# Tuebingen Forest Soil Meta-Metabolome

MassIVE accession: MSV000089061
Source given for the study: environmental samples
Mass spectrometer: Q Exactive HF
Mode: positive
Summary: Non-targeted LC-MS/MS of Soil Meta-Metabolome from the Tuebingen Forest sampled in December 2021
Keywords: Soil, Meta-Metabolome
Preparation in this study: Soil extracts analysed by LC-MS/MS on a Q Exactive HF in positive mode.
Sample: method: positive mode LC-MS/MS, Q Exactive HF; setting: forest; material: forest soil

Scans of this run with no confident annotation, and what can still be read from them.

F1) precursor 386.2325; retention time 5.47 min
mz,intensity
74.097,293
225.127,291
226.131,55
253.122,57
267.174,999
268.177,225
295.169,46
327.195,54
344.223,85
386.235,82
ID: Ion formula probably C23H32NO4+.
Peak assignments: 386.235 C23H32NO4+ (precursor); 344.223 C21H30NO3+; 295.169 C20H23O2+; 267.174 C19H23O+; 253.122 C17H17O2+; 225.127 C16H17O+; 74.097 C4H12N+

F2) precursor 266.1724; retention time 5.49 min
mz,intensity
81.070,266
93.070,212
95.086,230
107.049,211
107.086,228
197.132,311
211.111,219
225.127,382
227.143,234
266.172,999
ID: The ion is C13H25NNaO3+. This ion alone may not settle the call.
Peak assignments: 266.172 C13H25NNaO3+ (precursor); 107.086 C8H11+; 107.049 C7H7O+; 95.086 C7H11+; 93.070 C7H9+; 81.070 C6H9+

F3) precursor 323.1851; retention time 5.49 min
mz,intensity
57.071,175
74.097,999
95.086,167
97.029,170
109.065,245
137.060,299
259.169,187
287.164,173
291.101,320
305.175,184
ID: C18H27O5+; most likely C18H26O5 as [M+H]+. No structure assigned.
Peak assignments: 305.175 C18H25O4+; 287.164 C18H23O3+; 137.060 C8H9O2+; 109.065 C7H9O+; 97.029 C5H5O2+; 95.086 C7H11+; 57.071 C4H9+

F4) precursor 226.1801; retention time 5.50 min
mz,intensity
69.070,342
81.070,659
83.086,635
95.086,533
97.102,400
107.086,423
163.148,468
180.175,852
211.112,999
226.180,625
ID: The ion is C13H24NO2+.
Peak assignments: 226.180 C13H24NO2+ (precursor); 180.175 C12H22N+; 163.148 C12H19+; 107.086 C8H11+; 97.102 C7H13+; 95.086 C7H11+; 83.086 C6H11+; 81.070 C6H9+; 69.070 C5H9+

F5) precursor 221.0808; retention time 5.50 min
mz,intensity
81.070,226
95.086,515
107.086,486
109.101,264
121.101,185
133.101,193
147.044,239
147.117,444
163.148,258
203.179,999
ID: The ion is C12H13O4+.

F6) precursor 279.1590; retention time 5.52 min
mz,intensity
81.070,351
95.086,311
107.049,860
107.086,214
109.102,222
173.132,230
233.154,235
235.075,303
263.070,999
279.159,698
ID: C16H23O4+; most likely C16H22O4 as [M+H]+. No structure assigned.
Peak assignments: 279.159 C16H23O4+ (precursor); 233.154 C15H21O2+; 173.132 C13H17+; 109.102 C8H13+; 107.086 C8H11+; 107.049 C7H7O+; 95.086 C7H11+; 81.070 C6H9+

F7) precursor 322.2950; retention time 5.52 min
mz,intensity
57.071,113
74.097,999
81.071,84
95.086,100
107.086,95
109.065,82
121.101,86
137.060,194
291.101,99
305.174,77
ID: Ion formula probably C17H40NO4+. The call may need more than this one scan.
Peak assignments: 109.065 C7H9O+; 107.086 C8H11+; 95.086 C7H11+; 81.071 C6H9+; 57.071 C4H9+

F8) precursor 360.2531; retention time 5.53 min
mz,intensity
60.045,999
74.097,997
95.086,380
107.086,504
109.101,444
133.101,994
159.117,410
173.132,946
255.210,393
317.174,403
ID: C22H34NO3+; most likely C22H33NO3 as [M+H]+. No structure assigned.
Peak assignments: 173.132 C13H17+; 109.101 C8H13+; 107.086 C8H11+; 95.086 C7H11+; 74.097 C4H12N+; 60.045 C2H6NO+

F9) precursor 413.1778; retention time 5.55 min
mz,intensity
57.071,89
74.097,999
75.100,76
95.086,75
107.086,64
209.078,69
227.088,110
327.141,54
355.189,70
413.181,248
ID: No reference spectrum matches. Formula: undetermined. By mass alone: 107.086 C8H11+, 95.086 C7H11+, 74.097 C4H12N+.

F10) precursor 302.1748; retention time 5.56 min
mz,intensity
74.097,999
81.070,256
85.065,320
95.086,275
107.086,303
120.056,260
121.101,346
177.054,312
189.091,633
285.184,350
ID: Ion formula probably C18H24NO3+.
Peak assignments: 189.091 C12H13O2+; 177.054 C10H9O3+; 107.086 C8H11+; 95.086 C7H11+; 85.065 C5H9O+; 81.070 C6H9+

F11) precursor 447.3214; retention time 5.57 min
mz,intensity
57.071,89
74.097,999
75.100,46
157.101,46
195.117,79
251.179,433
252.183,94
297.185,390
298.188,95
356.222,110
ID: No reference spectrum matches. Ranked ion formulas (unconfirmed): C26H43N2O4+, score 0.26. By mass alone: 74.097 C4H12N+.

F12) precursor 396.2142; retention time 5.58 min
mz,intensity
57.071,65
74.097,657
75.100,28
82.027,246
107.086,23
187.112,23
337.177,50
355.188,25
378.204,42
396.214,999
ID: C22H31NNaO4+; most likely C22H31NO4 as [M+Na]+. No structure assigned.
Peak assignments: 396.214 C22H31NNaO4+ (precursor); 378.204 C22H29NNaO3+; 82.027 C2H5NNaO+; 74.097 C4H12N+; 57.071 C4H9+

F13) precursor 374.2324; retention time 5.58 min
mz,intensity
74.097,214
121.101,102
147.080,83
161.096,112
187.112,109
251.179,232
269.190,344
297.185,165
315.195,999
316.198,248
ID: Ion formula probably C22H32NO4+.
Peak assignments: 315.195 C20H27O3+; 297.185 C20H25O2+; 269.190 C19H25O+; 251.179 C19H23+; 187.112 C13H15O+; 161.096 C11H13O+; 74.097 C4H12N+

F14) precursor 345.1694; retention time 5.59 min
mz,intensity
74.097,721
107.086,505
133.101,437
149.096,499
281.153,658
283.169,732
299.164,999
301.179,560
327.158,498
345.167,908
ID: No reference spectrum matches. Formula: undetermined. Precursor loses H2O to 327.158, CH2O2 to 299.164, CH2O2 + H2O to 281.153. By mass alone: 107.086 C8H11+, 74.097 C4H12N+.

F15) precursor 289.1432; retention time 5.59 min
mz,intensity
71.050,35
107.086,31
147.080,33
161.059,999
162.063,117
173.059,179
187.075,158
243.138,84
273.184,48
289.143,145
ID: [M+H]+ of C17H20O4; best candidate, uncertain: CC1(C(=O)O)CCCC2(C)c3ccc(O)cc3C(=O)CC12.
Chance of each structure for C17H20O4 [M+H]+: CC1(C(=O)O)CCCC2(C)c3ccc(O)cc3C(=O)CC12, p=0.63; CC1(C(=O)O)CCCC2(C)c3cc(O)ccc3C(=O)CC12 (in silico), p=0.03; none of these, p=0.34
Peak assignments: 289.143 C17H21O4+ (precursor); 243.138 C16H19O2+; 187.075 C12H11O2+; 173.059 C11H9O2+; 161.059 C10H9O2+

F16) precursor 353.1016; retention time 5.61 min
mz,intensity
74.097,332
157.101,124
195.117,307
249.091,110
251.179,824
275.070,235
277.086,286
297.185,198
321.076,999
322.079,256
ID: C20H17O6+; most likely C20H16O6 as [M+H]+. No structure assigned.

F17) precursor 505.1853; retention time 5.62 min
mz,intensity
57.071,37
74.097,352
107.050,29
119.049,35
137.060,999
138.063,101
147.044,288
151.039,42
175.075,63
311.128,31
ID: Ion formula probably C29H29O8+. This ion alone may not settle the call.
Peak assignments: 175.075 C11H11O2+; 151.039 C8H7O3+; 147.044 C9H7O2+; 137.060 C8H9O2+

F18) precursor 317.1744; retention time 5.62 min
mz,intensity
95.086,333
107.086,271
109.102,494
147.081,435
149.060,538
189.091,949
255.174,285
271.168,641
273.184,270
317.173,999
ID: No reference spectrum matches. Formula: undetermined. By mass alone: 109.102 C8H13+, 107.086 C8H11+, 95.086 C7H11+.

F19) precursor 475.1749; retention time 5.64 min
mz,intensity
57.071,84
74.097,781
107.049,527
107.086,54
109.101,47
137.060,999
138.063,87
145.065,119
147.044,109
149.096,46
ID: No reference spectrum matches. Formula: undetermined. By mass alone: 107.086 C8H11+, 107.049 C7H7O+, 74.097 C4H12N+.

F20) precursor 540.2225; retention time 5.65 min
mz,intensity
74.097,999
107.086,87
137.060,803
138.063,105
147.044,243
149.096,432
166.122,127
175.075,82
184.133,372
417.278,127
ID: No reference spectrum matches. Formula: undetermined. By mass alone: 107.086 C8H11+, 74.097 C4H12N+.

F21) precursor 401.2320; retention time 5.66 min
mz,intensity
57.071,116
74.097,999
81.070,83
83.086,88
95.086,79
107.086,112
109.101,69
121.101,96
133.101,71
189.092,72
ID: Ion formula probably C24H33O5+. Some main peaks are unassigned, so the spectrum may be mixed.

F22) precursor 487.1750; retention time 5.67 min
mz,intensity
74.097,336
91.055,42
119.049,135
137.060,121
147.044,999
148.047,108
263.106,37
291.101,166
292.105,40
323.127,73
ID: C29H27O7+; most likely C29H26O7 as [M+H]+. No structure assigned.
Peak assignments: 323.127 C20H19O4+; 291.101 C19H15O3+; 147.044 C9H7O2+; 137.060 C8H9O2+; 119.049 C8H7O+; 91.055 C7H7+

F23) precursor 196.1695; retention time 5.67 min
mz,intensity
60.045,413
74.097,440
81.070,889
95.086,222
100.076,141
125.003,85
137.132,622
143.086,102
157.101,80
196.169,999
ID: C12H22NO+; most likely C12H21NO as [M+H]+. No structure assigned.
Peak assignments: 196.169 C12H22NO+ (precursor); 137.132 C10H17+; 100.076 C5H10NO+; 95.086 C7H11+; 81.070 C6H9+; 74.097 C4H12N+; 60.045 C2H6NO+

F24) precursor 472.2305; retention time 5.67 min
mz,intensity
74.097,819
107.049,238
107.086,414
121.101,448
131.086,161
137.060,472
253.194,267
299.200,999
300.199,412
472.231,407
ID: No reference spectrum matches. Ranked ion formulas (unconfirmed): C30H34NO2S+, score 0.09. By mass alone: 107.086 C8H11+, 107.049 C7H7O+, 74.097 C4H12N+.

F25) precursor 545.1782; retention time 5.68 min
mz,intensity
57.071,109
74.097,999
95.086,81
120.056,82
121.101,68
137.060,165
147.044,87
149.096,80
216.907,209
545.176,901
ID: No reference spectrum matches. Formula: undetermined. By mass alone: 137.060 C8H9O2+, 120.056 C6H6N3+, 95.086 C7H11+, 74.097 C4H12N+.

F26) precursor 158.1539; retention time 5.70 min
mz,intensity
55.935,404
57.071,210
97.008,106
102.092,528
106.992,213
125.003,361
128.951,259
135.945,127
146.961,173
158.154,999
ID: C9H20NO+; most likely C9H19NO as [M+H]+. No structure assigned.

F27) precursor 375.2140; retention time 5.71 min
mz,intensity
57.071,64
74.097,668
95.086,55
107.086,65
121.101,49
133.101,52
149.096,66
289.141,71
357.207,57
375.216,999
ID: C20H32NaO5+; most likely C20H32O5 as [M+Na]+. No structure assigned.

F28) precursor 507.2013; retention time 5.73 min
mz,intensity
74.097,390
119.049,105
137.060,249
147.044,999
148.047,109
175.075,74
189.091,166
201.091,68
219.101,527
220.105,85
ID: [M+H]+ of C29H30O8; a weak lead is Lariciresinol p-coumarate, COc1cc(CC2COC(c3ccc(O)c(OC)c3)C2COC(=O)C=Cc2ccc(O)cc2)ccc1O or something close to it.
Chance of each structure for C29H30O8 [M+H]+: Lariciresinol p-coumarate, COc1cc(CC2COC(c3ccc(O)c(OC)c3)C2COC(=O)C=Cc2ccc(O)cc2)ccc1O, p=0.10; COc1cc(C2c3cc(O)c(OC)cc3CC(CO)C2COC(=O)C=Cc2ccc(O)cc2)ccc1O, p=0.05; COc1cc(C2c3cc(O)c(OC)cc3CC(COC(=O)C=Cc3ccc(O)cc3)C2CO)ccc1O (in silico), p=0.03; none of these, p=0.82
Peak assignments: 219.101 C13H15O3+; 201.091 C13H13O2+; 189.091 C12H13O2+; 175.075 C11H11O2+; 147.044 C9H7O2+; 137.060 C8H9O2+; 119.049 C8H7O+

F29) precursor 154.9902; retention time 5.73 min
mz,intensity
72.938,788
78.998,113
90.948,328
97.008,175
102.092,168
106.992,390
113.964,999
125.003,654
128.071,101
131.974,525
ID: Probably not a sample metabolite as such: iron adduct ion, FeC4H7N2O+.

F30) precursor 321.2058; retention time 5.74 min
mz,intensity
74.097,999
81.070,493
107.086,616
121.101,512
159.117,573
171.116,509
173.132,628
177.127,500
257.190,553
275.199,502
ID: C19H29O4+; most likely C19H28O4 as [M+H]+. No structure assigned.
Chance of each structure for C19H28O4 [M+H]+: CC1(C(=O)O)CCCC2(C)C3CCC4(O)CC3(CCC12)CC4=O, p=0.10; 3-HYDROXY-4-(SUCCIN-2-YL)-CARYOLANE delta-LACTONE, CC12CCC3C(CC3(C)C)C3(C1)OC(=O)CC(C(=O)O)C3CC2, p=0.03; CC1(C(=O)O)CCCC2(C)C3CCC4CC3(CCC12)CC(=O)O4, p=0.03; none of these, p=0.84
Peak assignments: 257.190 C18H25O+; 177.127 C12H17O+; 173.132 C13H17+; 171.116 C13H15+; 107.086 C8H11+; 81.070 C6H9+

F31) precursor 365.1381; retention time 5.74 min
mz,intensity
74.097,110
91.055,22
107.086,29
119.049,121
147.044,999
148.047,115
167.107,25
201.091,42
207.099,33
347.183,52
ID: Ion formula probably C22H21O5+.
Peak assignments: 201.091 C13H13O2+; 147.044 C9H7O2+; 119.049 C8H7O+

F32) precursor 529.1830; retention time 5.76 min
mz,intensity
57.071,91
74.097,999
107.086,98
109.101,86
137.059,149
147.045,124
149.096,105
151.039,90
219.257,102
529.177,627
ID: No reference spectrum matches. Formula: undetermined. By mass alone: 109.101 C8H13+, 107.086 C8H11+, 74.097 C4H12N+.

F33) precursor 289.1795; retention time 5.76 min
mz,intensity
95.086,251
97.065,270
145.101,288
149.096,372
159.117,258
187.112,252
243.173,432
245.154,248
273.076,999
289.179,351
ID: The ion is C18H25O3+.
Peak assignments: 289.179 C18H25O3+ (precursor); 245.154 C16H21O2+; 187.112 C13H15O+; 97.065 C6H9O+; 95.086 C7H11+

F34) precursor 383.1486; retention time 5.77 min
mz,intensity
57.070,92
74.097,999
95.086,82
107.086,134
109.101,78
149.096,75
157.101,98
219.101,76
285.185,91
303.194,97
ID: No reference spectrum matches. Formula: undetermined. By mass alone: 157.101 C12H13+, 109.101 C8H13+, 107.086 C8H11+, 95.086 C7H11+, 74.097 C4H12N+.
